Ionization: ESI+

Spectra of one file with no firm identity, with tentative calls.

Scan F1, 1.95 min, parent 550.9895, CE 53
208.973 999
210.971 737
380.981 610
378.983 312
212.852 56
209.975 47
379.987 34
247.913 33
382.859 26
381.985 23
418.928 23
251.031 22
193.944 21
Likely inorganic or metal-containing ion.

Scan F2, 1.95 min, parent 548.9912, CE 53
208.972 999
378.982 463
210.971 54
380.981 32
Likely inorganic or metal-containing ion.

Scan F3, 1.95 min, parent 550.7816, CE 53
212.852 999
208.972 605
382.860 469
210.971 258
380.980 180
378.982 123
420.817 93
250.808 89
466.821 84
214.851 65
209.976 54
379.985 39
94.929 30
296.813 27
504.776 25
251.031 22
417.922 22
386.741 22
Likely inorganic or metal-containing ion.

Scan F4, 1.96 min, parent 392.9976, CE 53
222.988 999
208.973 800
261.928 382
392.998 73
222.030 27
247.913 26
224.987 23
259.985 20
Likely inorganic or metal-containing ion.

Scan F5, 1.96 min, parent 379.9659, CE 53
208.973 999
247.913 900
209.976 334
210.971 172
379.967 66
Likely inorganic or metal-containing ion.

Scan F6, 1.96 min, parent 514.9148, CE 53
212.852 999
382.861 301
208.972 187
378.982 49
Likely inorganic or metal-containing ion.

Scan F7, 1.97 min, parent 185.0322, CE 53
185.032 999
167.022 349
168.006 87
Ion C5H10KN2O3+, likely [M+K]+ of C5H10N2O3; structure open. Another ion of the same compound would help confirm this.
Assigned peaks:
m/z 167.022 C5H8KN2O2+ loss of H2O
m/z 168.006 C5H7KNO3+ loss of NH3
m/z 185.032 C5H10KN2O3+ precursor

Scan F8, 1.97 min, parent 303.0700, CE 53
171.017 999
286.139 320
The ion is C8H16KN4O6+. Another ion of the same compound would help confirm this.
Assigned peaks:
m/z 171.017 C4H8KN2O3+

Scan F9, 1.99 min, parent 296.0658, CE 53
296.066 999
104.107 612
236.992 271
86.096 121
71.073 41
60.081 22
Likely Glycero-3-phosphocholine, C[N+](C)(C)CCOP(=O)([O-])OCC(O)CO (C8H20NO6P, [M+K]+).
Candidates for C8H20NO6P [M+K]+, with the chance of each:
87% Glycero-3-phosphocholine, C[N+](C)(C)CCOP(=O)([O-])OCC(O)CO
13% none of these
Assigned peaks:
m/z 86.096 C5H12N+
m/z 104.107 C5H14NO+ choline
m/z 236.992 C5H11KO6P+ (*CCOP(=O)([O-])OCC(O)CO)
m/z 296.066 C8H20KNO6P+ precursor

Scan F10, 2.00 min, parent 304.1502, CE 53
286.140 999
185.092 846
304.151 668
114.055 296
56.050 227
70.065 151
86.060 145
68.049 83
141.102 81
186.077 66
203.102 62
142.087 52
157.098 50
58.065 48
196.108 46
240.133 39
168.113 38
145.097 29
Likely Nicotianamine, NC(CCNC(CCN1CCC1C(=O)O)C(=O)O)C(=O)O (C12H21N3O6, [M+H]+).
Candidates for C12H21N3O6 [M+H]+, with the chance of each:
74% Nicotianamine, NC(CCNC(CCN1CCC1C(=O)O)C(=O)O)C(=O)O
26% none of these
Assigned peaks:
m/z 56.050 C3H6N+
m/z 58.065 C3H8N+
m/z 68.049 C4H6N+
m/z 70.065 C4H8N+
m/z 86.060 C4H8NO+
m/z 114.055 C5H8NO2+ (*CN1CCC1C(=O)O)
m/z 141.102 C7H13N2O+
m/z 142.087 C7H12NO2+
m/z 157.098 C7H13N2O2+
m/z 185.092 C8H13N2O3+
m/z 186.077 C8H12NO4+ (*C(CCN1CCC1C(=O)O)C(=O)O)
m/z 196.108 C9H14N3O2+
m/z 203.102 C8H15N2O4+
m/z 286.140 C12H20N3O5+ loss of H2O
m/z 304.151 C12H22N3O6+ precursor

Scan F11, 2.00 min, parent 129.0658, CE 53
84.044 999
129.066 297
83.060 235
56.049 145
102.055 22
Likely Glutamine, NC(=O)CCC(N)C(=O)O (C5H10N2O3, [M+H-H2O]+). A better scan would help confirm this.
Candidates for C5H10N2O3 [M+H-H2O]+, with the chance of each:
83% Glutamine, NC(=O)CCC(N)C(=O)O
17% none of these
Assigned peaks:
m/z 56.049 C3H6N+ loss of C2H3NO2
m/z 83.060 C4H7N2+ loss of CH2O2
m/z 84.044 C4H6NO+ loss of CH3NO
m/z 129.066 C5H9N2O2+ precursor

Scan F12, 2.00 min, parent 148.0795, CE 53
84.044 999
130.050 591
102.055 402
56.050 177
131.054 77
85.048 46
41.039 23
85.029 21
Likely Glutamine, NC(=O)CCC(N)C(=O)O (C5H10N2O3, [M+H]+). The selected precursor is its M+1 isotope peak.

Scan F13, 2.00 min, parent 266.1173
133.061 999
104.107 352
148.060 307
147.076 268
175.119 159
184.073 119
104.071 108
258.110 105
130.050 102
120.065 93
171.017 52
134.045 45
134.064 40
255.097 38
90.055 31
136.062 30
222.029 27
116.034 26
The ion is C8H17N4O6+. The selected precursor is its M+1 isotope peak.

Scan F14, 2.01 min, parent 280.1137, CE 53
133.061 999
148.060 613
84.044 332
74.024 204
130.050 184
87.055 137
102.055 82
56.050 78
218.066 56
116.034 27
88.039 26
Tentative composition C9H18N3O7+.
Assigned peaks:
m/z 56.050 C3H6N+
m/z 74.024 C2H4NO2+
m/z 84.044 C4H6NO+
m/z 87.055 C3H7N2O+
m/z 102.055 C4H8NO2+
m/z 130.050 C5H8NO3+
m/z 133.061 C4H9N2O3+
m/z 148.060 C5H10NO4+
m/z 218.066 C8H12NO6+ loss of CH6N2O

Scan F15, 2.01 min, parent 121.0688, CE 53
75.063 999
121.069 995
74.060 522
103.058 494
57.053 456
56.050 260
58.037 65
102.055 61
The ion is C4H10NO3+. The selected precursor is its M+1 isotope peak.

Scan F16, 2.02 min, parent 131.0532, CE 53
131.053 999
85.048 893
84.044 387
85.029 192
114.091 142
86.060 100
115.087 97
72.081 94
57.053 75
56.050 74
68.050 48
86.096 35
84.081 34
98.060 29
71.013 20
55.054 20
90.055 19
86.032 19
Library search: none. No formula scored well. Losses from the precursor: CH2O2 to 85.048. Small ions: 68.050 C4H6N+, 56.050 C3H6N+.

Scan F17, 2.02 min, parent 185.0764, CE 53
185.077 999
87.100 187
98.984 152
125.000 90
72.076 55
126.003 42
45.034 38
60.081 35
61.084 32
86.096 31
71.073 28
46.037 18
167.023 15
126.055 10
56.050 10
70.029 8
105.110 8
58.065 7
The ion is C5H15NO4P+. The selected precursor is its M+1 isotope peak.

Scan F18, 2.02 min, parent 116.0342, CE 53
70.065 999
The ion is C4H6NO3+. A better scan would help confirm this.

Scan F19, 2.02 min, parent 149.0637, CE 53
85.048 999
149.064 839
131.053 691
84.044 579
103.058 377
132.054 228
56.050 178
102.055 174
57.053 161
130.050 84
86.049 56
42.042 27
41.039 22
The ion is C5H10NO4+. The selected precursor is its M+1 isotope peak.

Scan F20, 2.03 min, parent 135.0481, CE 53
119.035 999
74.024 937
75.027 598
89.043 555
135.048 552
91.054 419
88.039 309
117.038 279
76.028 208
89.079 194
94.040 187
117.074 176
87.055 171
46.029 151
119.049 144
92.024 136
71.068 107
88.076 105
The ion is C4H8NO4+. The selected precursor is its M+1 isotope peak.

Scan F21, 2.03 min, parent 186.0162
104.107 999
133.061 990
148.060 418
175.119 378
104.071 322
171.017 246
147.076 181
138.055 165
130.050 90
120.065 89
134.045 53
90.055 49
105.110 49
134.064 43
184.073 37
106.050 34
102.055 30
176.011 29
The ion is C5H9KNO4+. Another ion of the same compound would help confirm this. Much of the strong signal is not assigned to this ion.

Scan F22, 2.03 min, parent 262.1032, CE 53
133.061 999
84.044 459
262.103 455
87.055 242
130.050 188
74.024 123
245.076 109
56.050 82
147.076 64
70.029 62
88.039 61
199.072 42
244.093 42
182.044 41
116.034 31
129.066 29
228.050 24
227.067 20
Likely gamma-Glutamylasparagine, NC(=O)CC(NC(=O)CCC(N)C(=O)O)C(=O)O (C9H15N3O6, [M+H]+).
Candidates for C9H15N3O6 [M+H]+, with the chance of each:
71% gamma-Glutamylasparagine, NC(=O)CC(NC(=O)CCC(N)C(=O)O)C(=O)O
3% glu-asn, NC(=O)CC(NC(=O)C(N)CCC(=O)O)C(=O)O
26% none of these
Assigned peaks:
m/z 56.050 C3H6N+
m/z 70.029 C3H4NO+
m/z 74.024 C2H4NO2+
m/z 84.044 C4H6NO+
m/z 87.055 C3H7N2O+
m/z 88.039 C3H6NO2+
m/z 130.050 C5H8NO3+ (*C(=O)CCC(N)C(=O)O)
m/z 133.061 C4H9N2O3+ (*NC(CC(N)=O)C(=O)O)
m/z 147.076 C5H11N2O3+ (*NC(=O)CCC(N)C(=O)O)
m/z 182.044 C8H8NO4+ loss of CH8N2O2
m/z 199.072 C8H11N2O4+ loss of CH5NO2
m/z 244.093 C9H14N3O5+ loss of H2O
m/z 245.076 C9H13N2O6+ loss of NH3
m/z 262.103 C9H16N3O6+ precursor

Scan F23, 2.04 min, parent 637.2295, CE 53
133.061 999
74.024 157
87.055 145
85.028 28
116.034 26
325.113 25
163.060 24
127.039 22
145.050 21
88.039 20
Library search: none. Tentative formulas, best first: C22H41N2O19+ 0.36. Small ions: 87.055 C3H7N2O+, 74.024 C2H4NO2+.

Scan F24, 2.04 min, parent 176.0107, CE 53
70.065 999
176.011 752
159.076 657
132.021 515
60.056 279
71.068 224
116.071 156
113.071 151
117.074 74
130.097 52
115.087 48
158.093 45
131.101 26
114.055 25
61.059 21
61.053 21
The ion is C7H7KNO2+. Another ion of the same compound would help confirm this.
